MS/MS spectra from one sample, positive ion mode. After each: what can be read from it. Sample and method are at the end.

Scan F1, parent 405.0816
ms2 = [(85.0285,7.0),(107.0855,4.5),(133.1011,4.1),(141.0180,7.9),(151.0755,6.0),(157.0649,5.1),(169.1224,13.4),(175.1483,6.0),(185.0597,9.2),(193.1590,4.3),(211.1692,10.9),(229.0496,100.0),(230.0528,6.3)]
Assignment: Assigned ions: 229.0496 C13H9O4+, 185.0597 C12H9O2+, 157.0649 C11H9O+, 151.0755 C9H11O2+, 141.0180 C6H5O4+, 85.0285 C4H5O2+. Likely formula C19H16O10 ([M+H]+, ion C19H17O10+). RT 2.8 min.
Candidates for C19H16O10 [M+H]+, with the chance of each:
  O=C(O)C1OC(Oc2ccc3c(c2)oc(=O)c2cc(O)ccc23)C(O)C(O)C1O, p=14%
  O=C(O)C1OC(Oc2ccc3c(=O)oc4cc(O)ccc4c3c2)C(O)C(O)C1O, p=10%
  urolithin A 8-O-glucuronide, O=C(O)C1OC(Oc2ccc3c(c2)c(=O)oc2cc(O)ccc23)C(O)C(O)C1O, p=8%
  O=C(O)C1OC(Oc2ccc3c(c2)oc(=O)c2ccc(O)cc23)C(O)C(O)C1O, p=6%
  Euxanthic acid, O=C(O)C1OC(Oc2ccc3oc4cccc(O)c4c(=O)c3c2)C(O)C(O)C1O, p=4%
  none of these, p=58%

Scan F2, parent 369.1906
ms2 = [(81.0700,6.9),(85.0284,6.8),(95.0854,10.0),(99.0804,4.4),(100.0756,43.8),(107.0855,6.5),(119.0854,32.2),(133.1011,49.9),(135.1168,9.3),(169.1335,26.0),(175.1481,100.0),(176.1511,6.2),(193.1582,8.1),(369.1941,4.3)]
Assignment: Peaks explained: 175.1481 C13H19+, 133.1011 C10H13+, 119.0854 C9H11+, 95.0854 C7H11+. Best ion formula, uncertain: C19H29O7+. RT 2.9 min.

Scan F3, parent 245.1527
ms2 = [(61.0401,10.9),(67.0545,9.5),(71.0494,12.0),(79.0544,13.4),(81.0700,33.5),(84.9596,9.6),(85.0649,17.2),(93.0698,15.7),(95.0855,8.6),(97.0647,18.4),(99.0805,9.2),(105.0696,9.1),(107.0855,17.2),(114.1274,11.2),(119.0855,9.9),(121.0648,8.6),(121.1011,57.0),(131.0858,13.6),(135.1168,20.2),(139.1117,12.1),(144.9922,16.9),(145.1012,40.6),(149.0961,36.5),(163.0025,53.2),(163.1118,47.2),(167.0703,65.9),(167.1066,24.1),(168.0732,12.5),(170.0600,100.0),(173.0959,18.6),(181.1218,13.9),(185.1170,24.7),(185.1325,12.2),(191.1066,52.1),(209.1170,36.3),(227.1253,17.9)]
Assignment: Best ion formula, uncertain: C16H21O2+. This ion alone may not settle the call. RT 3.3 min.

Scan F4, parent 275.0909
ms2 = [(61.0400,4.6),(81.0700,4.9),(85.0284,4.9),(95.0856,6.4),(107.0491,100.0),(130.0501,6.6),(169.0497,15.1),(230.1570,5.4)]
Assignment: Best ion formula, uncertain: C15H15O5+. Possibly formed in the source. RT 3.4 min.

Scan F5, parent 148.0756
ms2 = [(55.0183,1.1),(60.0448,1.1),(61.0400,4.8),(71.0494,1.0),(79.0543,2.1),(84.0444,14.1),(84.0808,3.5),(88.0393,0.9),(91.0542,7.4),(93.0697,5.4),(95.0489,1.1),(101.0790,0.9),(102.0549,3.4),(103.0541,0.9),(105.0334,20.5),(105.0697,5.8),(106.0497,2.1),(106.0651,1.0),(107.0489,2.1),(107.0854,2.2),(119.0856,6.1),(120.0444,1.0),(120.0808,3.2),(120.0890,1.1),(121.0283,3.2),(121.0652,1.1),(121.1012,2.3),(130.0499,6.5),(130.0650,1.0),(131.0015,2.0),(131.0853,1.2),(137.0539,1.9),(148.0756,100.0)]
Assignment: Assigned ions: 105.0334 C7H5O+, 84.0444 C4H6NO+. Best ion formula, uncertain: C9H10NO+. RT 2.7 min.

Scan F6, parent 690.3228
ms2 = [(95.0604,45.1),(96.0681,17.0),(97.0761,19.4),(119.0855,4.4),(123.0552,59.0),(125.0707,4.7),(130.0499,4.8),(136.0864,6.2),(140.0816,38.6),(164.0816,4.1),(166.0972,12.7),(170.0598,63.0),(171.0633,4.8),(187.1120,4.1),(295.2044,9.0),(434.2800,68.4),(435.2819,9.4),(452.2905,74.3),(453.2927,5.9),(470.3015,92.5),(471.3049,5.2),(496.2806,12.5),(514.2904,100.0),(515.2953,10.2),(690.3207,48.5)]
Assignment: Neutral losses: C6H8O6 to 514.2904. Small ions: 166.0972 C8H12N3O+, 140.0816 C6H10N3O+, 136.0864 C7H10N3+, 123.0552 C6H7N2O+, 97.0761 C5H9N2+, 95.0604 C5H7N2+. RT 3.1 min.

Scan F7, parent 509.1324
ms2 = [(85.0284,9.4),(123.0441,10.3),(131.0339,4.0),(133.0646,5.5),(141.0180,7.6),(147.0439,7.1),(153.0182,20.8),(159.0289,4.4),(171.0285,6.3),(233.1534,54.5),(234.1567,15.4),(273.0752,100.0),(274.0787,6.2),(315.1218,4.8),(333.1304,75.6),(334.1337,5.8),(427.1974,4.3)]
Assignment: Ranked ion formulas (unconfirmed): C22H26N2O10P+ (95% of fragment height). Small ions: 123.0441 C7H7O2+, 85.0284 C4H5O2+. RT 3.3 min.

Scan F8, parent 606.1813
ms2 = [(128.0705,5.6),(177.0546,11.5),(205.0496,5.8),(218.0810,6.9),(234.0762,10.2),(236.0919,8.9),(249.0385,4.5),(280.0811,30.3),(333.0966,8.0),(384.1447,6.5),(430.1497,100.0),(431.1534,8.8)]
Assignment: Ranked ion formulas (unconfirmed): C28H32NO14+ (95% of fragment height). Under C28H32NO14+: main product ions: 430.1497 C22H24NO8+, 280.0811 C13H14NO6+, 234.0762 C12H12NO4+, 177.0546 C10H9O3+. Neutral losses: C6H8O6 to 430.1497. RT 3.0 min.

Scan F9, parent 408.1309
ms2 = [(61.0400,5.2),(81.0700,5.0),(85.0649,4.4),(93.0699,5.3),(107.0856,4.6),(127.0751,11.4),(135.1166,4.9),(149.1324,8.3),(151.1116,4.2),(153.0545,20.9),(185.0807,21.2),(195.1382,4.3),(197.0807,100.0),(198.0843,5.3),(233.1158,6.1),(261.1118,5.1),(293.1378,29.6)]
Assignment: Fragments: 197.0807 C10H13O4+, 185.0807 C9H13O4+. Best ion formula, uncertain: C16H26NO9S+. RT 3.4 min.
Candidates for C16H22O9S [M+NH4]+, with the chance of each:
  COc1c(O)c(C)c(CC=C(C)CCC(=O)O)c(OS(=O)(=O)O)c1OC, p=11%
  none of these, p=89%

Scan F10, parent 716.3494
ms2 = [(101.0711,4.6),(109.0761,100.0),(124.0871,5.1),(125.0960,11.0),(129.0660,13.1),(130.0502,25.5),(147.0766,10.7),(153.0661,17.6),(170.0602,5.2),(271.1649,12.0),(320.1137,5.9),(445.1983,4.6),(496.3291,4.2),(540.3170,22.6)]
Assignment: Neutral losses: C6H8O6 to 540.3170. Small ions: 153.0661 C7H9N2O2+, 147.0766 C5H11N2O3+, 130.0502 C5H8NO3+, 129.0660 C5H9N2O2+, 125.0960 C8H13O+, 124.0871 C6H10N3+, 109.0761 C6H9N2+. RT 3.2 min.

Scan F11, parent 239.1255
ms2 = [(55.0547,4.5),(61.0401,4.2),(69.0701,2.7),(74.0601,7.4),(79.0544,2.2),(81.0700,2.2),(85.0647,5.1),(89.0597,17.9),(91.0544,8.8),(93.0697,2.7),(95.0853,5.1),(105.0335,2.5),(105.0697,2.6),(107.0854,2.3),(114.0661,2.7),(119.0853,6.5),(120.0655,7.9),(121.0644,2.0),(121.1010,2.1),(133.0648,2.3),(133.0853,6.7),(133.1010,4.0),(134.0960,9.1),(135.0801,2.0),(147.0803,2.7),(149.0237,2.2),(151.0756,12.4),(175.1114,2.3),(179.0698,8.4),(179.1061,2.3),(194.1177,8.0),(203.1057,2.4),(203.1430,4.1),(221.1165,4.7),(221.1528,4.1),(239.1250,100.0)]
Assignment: Likely formula C11H20O4 ([M+Na]+, ion C11H20NaO4+). This ion alone may not settle the call. RT 2.7 min.

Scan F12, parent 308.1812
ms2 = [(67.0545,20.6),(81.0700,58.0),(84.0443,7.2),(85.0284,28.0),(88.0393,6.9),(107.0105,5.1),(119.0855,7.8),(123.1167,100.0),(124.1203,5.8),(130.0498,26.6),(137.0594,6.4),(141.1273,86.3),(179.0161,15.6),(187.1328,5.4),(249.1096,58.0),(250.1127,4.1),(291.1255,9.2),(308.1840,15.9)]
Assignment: Small ions: 141.1273 C9H17O+, 130.0498 C5H8NO3+, 123.1167 C9H15+, 88.0393 C3H6NO2+, 85.0284 C4H5O2+, 84.0443 C4H6NO+, 81.0700 C6H9+, 67.0545 C5H7+. RT 3.3 min.

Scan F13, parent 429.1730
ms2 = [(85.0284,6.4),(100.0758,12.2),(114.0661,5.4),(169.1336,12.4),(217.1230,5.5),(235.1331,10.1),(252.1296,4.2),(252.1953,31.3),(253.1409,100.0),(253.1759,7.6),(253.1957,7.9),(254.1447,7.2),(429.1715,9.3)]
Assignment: Best ion formula, uncertain: C20H29O10+. This scan alone may not settle the call. Some main peaks are unassigned, so the spectrum may be mixed. RT 2.8 min.

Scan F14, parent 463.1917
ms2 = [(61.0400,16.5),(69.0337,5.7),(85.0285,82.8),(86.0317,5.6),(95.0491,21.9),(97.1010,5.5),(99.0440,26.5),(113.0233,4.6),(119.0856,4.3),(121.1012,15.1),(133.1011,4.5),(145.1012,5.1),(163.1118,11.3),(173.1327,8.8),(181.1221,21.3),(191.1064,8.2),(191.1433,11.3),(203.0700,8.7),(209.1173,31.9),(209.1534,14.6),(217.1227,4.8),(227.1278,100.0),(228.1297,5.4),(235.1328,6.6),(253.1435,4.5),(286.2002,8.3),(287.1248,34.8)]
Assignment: Ranked ion formulas (unconfirmed): C19H31N2O11+ (97% of fragment height). If right, neutral C19H30N2O11, [M+H]+. Small ions: 173.1327 C13H17+, 163.1118 C11H15O+, 121.1012 C9H13+, 99.0440 C5H7O2+, 97.1010 C7H13+, 95.0491 C6H7O+, 85.0285 C4H5O2+, 69.0337 C4H5O+. RT 3.1 min.

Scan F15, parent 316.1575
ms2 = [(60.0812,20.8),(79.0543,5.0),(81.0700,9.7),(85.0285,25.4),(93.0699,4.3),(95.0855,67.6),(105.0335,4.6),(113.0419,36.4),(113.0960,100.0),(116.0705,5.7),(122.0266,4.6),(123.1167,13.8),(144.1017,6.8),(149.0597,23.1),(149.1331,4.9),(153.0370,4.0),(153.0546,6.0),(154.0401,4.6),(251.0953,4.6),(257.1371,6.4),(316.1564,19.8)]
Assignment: Peaks explained: 113.0960 C7H13O+, 95.0855 C7H11+. Best ion formula, uncertain: C15H26NO4S+. RT 2.8 min.

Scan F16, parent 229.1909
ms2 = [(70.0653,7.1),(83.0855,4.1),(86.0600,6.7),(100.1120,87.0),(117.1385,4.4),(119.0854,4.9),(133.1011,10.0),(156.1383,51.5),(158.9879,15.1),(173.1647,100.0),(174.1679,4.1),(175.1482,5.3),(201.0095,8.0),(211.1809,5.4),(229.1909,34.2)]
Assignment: Main product ions: 173.1647 C9H21N2O+, 100.1120 C6H14N+. Likely N-[6-(propanoylamino)hexyl]propanamide, CCC(=O)NCCCCCCNC(=O)CC (C12H24N2O2, [M+H]+). RT 2.7 min.
Candidates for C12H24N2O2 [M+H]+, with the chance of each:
  N-[6-(propanoylamino)hexyl]propanamide, CCC(=O)NCCCCCCNC(=O)CC, p=72%
  none of these, p=28%

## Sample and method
Organism or sample type: Homo sapiens
MS platform: Q Exactive
Sample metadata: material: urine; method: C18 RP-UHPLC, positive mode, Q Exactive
Project: IIN - Seed Urine Data
